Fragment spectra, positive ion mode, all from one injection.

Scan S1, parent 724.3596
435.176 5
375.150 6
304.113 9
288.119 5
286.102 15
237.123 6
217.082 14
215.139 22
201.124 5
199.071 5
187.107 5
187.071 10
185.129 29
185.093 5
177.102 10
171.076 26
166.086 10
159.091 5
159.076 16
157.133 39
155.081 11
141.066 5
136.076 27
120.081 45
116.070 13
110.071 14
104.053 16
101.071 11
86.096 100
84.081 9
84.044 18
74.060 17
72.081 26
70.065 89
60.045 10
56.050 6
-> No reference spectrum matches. No confident formula. Small ions: 171.076 C7H11N2O3+, 159.091 C10H11N2+, 159.076 C6H11N2O3+, 136.076 C8H10NO+, 116.070 C5H10NO2+, 101.071 C4H9N2O+, 86.096 C5H12N+, 84.081 C5H10N+, 84.044 C4H6NO+, 74.060 C3H8NO+, 72.081 C4H10N+, 70.065 C4H8N+, 60.045 C2H6NO+, 56.050 C3H6N+. Possible markers: 136.076 (tyrosine immonium), 86.096 (leucine or isoleucine immonium), 84.044 (glutamate or glutamine fragment). RT = 145 s

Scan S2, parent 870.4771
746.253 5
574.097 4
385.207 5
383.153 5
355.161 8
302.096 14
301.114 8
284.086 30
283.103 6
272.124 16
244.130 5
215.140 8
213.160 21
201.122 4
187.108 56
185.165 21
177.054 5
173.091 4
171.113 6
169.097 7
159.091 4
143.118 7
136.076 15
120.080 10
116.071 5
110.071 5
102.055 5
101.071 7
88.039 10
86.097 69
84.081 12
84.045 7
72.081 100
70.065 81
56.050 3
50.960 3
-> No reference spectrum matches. No confident formula. Small ions: 143.118 C7H15N2O+, 136.076 C8H10NO+, 110.071 C5H8N3+, 101.071 C4H9N2O+, 88.039 C3H6NO2+, 86.097 C5H12N+, 84.081 C5H10N+, 84.045 C4H6NO+, 72.081 C4H10N+, 70.065 C4H8N+. Possible markers: 86.097 (leucine or isoleucine immonium), 70.065 (proline immonium). RT = 137 s

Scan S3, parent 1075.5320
809.004 3
413.166 4
387.187 6
298.139 34
297.745 3
284.122 5
280.136 4
279.133 42 C14H19N2O4+
272.159 5
270.144 4 C12H20N3O4+
254.149 17 C12H20N3O3+
215.138 20 C10H19N2O3+
213.086 10 C7H11N5O3+•
209.092 4
201.087 4
197.129 12 C10H17N2O2+
187.144 16 C9H19N2O2+
186.123 3
185.092 5 C8H13N2O3+
182.081 12 C9H12NO3+
181.097 5 C9H13N2O2+
175.880 3
171.113 5 C8H15N2O2+
169.097 60 C8H13N2O2+
165.054 3
159.076 5 C6H11N2O3+
143.118 4 C7H15N2O+
142.122 6 C8H16NO+
141.102 29 C7H13N2O+
136.075 4 C8H10NO+
126.055 3
102.055 3
86.097 67 C5H12N+
79.001 3
74.060 3
70.065 100 C4H8N+
-> Best ion formula, uncertain: C49H75N10O17+. RT = 155 s

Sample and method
Species: Mus musculus
Mass spectrometer: Q Exactive
Preparation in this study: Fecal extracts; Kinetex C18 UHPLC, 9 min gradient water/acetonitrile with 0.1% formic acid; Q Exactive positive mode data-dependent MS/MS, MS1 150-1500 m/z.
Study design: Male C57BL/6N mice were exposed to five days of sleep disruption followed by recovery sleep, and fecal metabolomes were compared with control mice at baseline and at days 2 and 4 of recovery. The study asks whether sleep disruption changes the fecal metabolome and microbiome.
Strain: C57BL/6N
Material: feces
Method: C18 UHPLC, Q Exactive, positive mode
Data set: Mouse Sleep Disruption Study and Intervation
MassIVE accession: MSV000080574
